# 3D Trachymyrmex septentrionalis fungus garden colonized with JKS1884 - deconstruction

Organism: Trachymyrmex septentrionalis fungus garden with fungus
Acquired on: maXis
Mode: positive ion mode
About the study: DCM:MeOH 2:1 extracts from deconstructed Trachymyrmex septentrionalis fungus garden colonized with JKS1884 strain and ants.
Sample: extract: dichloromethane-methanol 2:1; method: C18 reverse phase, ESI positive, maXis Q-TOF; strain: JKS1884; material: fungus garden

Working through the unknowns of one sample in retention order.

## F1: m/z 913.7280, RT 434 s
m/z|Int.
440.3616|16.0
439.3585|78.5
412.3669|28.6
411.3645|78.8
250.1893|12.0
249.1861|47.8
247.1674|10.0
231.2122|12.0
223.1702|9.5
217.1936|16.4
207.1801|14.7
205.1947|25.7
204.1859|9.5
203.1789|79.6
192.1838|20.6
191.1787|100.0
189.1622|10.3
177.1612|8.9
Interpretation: Tentative composition C60H97O6+. This ion alone may not settle the call.
Peak assignments: 203.1789 C15H23+; 205.1947 C15H25+; 223.1702 C14H23O2+; 249.1861 C16H25O2+; 411.3645 C29H47O+; 439.3585 C30H47O2+

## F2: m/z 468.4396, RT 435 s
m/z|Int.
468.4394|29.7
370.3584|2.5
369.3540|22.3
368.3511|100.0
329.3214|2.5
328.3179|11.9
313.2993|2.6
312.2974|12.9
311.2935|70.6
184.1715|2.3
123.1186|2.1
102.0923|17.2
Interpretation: Tentative composition C29H58NO3+. The call may need more than this one scan.

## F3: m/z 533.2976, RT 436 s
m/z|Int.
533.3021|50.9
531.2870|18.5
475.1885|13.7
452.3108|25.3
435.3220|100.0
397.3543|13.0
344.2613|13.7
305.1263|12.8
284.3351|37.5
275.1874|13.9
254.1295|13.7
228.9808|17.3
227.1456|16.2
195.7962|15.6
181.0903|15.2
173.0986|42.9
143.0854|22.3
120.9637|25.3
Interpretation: Neutral losses: H3PO4 to 435.3220. Low-mass fragments fit 143.0854 C11H11+.

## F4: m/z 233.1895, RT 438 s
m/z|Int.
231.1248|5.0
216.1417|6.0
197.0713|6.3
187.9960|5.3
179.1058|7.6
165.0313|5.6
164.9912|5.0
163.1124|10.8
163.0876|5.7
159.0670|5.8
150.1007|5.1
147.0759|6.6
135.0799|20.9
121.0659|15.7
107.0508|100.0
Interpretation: Tentative composition C16H25O+. The call may need more than this one scan. Some main peaks are unassigned, so the spectrum may be mixed.

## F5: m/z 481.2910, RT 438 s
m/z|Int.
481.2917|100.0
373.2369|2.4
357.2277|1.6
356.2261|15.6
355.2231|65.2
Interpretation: Tentative composition C28H42NaO5+. A better scan would help confirm this.

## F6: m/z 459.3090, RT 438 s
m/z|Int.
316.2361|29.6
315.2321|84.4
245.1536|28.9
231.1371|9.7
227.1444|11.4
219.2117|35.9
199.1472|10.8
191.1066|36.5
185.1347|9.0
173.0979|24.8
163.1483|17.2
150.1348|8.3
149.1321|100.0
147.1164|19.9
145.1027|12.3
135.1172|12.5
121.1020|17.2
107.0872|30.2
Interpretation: C28H43O5+; most likely C28H42O5 as [M+H]+. No structure assigned.
Peak assignments: 121.1020 C9H13+; 135.1172 C10H15+; 147.1164 C11H15+; 149.1321 C11H17+; 163.1483 C12H19+; 191.1066 C12H15O2+; 219.2117 C16H27+; 227.1444 C16H19O+; 245.1536 C16H21O2+; 315.2321 C21H31O2+
Ranked candidates for C28H42O5 [M+H]+: Chaxine B, CC(C)C(C)C=CC(C)C1CCC2C(=CC(=O)OC3(C)CCC(O)CC3=O)C(=O)CCC21C, p=0.19; not listed, p=0.81

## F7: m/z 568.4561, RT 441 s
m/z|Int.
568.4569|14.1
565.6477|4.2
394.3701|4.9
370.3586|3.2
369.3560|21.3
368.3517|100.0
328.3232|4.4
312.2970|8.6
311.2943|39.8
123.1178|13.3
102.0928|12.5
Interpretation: C33H62NO6+; most likely C33H61NO6 as [M+H]+. No structure assigned.
Peak assignments: 123.1178 C9H15+; 311.2943 C20H39O2+; 368.3517 C23H46NO2+; 394.3701 C25H48NO2+; 568.4569 C33H62NO6+ (precursor)
Ranked candidates for C33H61NO6 [M+H]+: CCCCCCCCCCCCCCCCCC(=O)OCCN1C(C)(C)CC(OC(=O)CCC(=O)O)CC1(C)C (in silico), p=0.21; not listed, p=0.79

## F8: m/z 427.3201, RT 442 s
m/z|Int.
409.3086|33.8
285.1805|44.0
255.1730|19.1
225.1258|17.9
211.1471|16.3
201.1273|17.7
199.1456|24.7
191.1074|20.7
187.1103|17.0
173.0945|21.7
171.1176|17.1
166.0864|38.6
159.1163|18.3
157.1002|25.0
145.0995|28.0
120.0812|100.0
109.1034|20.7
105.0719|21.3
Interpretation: Low-mass fragments fit 171.1176 C13H15+, 120.0812 C8H10N+. Possible markers: 120.0812 (phenylalanine immonium).

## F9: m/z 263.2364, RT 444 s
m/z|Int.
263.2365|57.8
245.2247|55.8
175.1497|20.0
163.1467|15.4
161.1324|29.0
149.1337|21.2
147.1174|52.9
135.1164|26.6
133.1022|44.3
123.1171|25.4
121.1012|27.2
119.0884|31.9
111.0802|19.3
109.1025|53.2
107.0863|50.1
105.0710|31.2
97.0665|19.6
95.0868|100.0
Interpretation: Composition C18H31O+; not identified further. A better scan would help confirm this.
Peak assignments: 105.0710 C8H9+; 107.0863 C8H11+; 111.0802 C7H11O+; 121.1012 C9H13+; 123.1171 C9H15+; 133.1022 C10H13+; 135.1164 C10H15+; 147.1174 C11H15+; 149.1337 C11H17+; 161.1324 C12H17+; 263.2365 C18H31O+ (precursor)

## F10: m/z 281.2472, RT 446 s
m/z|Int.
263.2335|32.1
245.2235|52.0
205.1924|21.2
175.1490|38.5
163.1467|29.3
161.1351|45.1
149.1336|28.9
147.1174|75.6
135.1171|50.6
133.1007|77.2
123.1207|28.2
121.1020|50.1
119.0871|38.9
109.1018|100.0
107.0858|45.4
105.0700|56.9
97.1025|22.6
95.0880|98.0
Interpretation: Composition C18H33O2+; not identified further. This ion alone may not settle the call.

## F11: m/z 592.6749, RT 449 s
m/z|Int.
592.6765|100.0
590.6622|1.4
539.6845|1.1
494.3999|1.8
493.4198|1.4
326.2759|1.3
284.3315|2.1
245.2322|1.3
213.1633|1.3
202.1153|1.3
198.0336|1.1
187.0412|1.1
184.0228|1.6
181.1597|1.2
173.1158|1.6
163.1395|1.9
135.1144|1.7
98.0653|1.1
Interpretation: Composition C41H86N+; not identified further. A better scan would help confirm this.

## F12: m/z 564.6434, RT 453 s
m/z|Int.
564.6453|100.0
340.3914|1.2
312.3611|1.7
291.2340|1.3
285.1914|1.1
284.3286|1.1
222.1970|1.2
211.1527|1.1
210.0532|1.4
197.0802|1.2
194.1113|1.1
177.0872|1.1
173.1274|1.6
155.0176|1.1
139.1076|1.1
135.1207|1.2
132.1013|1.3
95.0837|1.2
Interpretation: Tentative composition C39H82N+. A better scan would help confirm this.

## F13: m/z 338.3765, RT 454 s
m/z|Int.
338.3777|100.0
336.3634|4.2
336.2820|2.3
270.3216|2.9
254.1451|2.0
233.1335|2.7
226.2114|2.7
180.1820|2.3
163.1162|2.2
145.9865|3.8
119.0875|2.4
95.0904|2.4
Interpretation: Tentative composition C23H48N+. A better scan would help confirm this.

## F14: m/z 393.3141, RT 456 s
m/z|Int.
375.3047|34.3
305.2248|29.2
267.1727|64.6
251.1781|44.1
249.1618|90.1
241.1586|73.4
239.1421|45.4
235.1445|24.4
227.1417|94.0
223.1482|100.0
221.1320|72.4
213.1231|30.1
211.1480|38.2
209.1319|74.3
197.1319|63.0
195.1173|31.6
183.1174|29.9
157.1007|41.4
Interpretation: Tentative composition C28H41O+.

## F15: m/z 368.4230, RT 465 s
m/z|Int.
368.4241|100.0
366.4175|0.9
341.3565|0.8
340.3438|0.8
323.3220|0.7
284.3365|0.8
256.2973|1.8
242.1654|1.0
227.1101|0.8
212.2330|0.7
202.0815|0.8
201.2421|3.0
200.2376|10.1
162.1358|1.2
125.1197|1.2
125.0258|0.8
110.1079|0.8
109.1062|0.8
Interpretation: Composition C25H54N+; not identified further. Class: Organonitrogen compounds. A better scan would help confirm this.
Peak assignments: 200.2376 C13H30N+; 368.4241 C25H54N+ (precursor)

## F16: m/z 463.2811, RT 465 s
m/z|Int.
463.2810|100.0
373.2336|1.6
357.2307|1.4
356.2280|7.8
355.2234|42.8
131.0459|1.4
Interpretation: C28H40NaO4+; most likely C28H40O4 as [M+Na]+. No structure assigned.

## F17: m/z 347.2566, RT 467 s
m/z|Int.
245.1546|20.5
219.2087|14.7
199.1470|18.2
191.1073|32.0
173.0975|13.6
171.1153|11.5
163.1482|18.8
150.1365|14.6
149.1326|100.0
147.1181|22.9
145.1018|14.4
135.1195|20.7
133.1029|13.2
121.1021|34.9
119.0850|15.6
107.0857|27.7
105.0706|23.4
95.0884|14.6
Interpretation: C22H35O3+; most likely C22H34O3 as [M+H]+. No structure assigned.
Peak assignments: 105.0706 C8H9+; 107.0857 C8H11+; 119.0850 C9H11+; 121.1021 C9H13+; 145.1018 C11H13+; 147.1181 C11H15+; 149.1326 C11H17+; 163.1482 C12H19+; 191.1073 C12H15O2+; 245.1546 C16H21O2+
Ranked candidates for C22H34O3 [M+H]+: Volemolide, COC12CCC3(C)C(CCC3C(C)C=CC(C)C(C)C)C1=CC(=O)O2, p=0.35; COC(=O)C1=CC(=O)CCC2(C)C1CCC2C(C)C=CC(C)C(C)C, p=0.05; Demethylincisterol A4, CCC(C=CC(C)C1CCC2C3=CC(=O)OC3(O)CCC21C)C(C)C, p=0.03; not listed, p=0.57

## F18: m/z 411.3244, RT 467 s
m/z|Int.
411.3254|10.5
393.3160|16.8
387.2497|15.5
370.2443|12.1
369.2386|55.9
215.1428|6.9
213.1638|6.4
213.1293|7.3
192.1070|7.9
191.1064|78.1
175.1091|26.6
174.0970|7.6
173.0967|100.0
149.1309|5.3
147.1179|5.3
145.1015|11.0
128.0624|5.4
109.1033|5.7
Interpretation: Composition C28H43O2+; not identified further. Class: Steroids and steroid derivatives. A better scan would help confirm this.
Peak assignments: 145.1015 C11H13+; 147.1179 C11H15+; 173.0967 C12H13O+; 191.1064 C12H15O2+; 213.1638 C16H21+; 215.1428 C15H19O+; 393.3160 C28H41O+ (loss of H2O); 411.3254 C28H43O2+ (precursor)
Ranked candidates: Ergosterol peroxide, CC(C)C(C)C=CC(C)C1CCC2C1(C)CCC1C23C=CC2(CC(O)CCC12C)OO3 as [M+H-H2O]+, p=0.30; (6alpha,22E)-6-Hydroxy-4,7,22-ergostatrien-3-one, CC(C)C(C)C=CC(C)C1CCC2C3=CC(O)C4=CC(=O)CCC4(C)C3CCC21C as [M+H]+, p=0.08; cyathisterone, CC(C)C(C)C=CC(C)C1CCC2C3=CC(=O)C4CC(=O)CCC4(C)C3CCC21C as [M+H]+, p=0.05; not listed, p=0.57

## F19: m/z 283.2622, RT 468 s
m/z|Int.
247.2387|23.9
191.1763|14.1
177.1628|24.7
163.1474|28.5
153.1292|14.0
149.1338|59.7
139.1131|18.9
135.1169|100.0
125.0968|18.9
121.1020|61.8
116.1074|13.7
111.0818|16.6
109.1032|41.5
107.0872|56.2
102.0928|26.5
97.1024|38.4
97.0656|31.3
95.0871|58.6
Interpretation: Likely the lipid FA 18:1 (C18H34O2, [M+H]+).

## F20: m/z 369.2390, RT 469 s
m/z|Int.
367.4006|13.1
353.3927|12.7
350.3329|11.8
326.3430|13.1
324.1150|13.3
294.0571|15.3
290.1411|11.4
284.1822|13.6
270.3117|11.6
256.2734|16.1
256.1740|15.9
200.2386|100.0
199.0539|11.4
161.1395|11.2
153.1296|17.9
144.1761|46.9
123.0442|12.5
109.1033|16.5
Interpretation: Composition C22H34NaO3+; not identified further. This ion alone may not settle the call.

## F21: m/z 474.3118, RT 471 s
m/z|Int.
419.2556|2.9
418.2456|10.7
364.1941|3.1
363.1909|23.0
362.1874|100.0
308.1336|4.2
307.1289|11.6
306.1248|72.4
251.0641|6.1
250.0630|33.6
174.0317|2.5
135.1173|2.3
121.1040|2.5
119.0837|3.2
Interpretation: Tentative composition C28H45NO3P+. Class: Benzene and substituted derivatives.
Peak assignments: 250.0630 C12H13NO3P+; 306.1248 C16H21NO3P+; 362.1874 C20H29NO3P+
Ranked candidates for C28H44NO3P [M+H]+: CC(C)(C)c1ccc(OP(N)(=O)Oc2ccc(C(C)(C)C)cc2C(C)(C)C)c(C(C)(C)C)c1 (in silico), p=0.18; not listed, p=0.82

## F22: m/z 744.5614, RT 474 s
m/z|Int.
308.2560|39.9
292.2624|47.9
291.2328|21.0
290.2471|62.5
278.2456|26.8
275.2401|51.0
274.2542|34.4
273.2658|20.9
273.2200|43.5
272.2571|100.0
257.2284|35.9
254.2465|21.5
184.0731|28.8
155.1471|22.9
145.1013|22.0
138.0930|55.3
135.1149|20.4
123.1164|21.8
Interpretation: Tentative composition C41H78NO10+. A better scan would help confirm this.

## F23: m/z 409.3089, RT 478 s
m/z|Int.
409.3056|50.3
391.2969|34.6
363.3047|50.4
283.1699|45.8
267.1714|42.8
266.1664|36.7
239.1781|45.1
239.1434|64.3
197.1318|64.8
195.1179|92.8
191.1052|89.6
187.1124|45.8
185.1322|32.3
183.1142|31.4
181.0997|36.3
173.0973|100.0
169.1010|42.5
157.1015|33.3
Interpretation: Neutral losses: CH2O2 to 363.3047. Low-mass fragments fit 169.1010 C13H13+, 157.1015 C12H13+.

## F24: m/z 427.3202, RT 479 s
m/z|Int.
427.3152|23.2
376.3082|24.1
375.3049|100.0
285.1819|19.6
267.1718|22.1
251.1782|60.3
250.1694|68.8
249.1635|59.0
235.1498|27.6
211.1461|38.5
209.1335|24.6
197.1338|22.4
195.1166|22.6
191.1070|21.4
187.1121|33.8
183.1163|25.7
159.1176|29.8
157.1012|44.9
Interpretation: Composition C28H43O3+; not identified further. A better scan would help confirm this.

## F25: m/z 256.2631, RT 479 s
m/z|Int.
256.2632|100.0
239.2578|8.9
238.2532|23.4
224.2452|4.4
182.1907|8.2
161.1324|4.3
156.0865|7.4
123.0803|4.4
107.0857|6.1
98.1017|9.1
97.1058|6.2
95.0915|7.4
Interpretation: Composition C16H34NO+; not identified further.
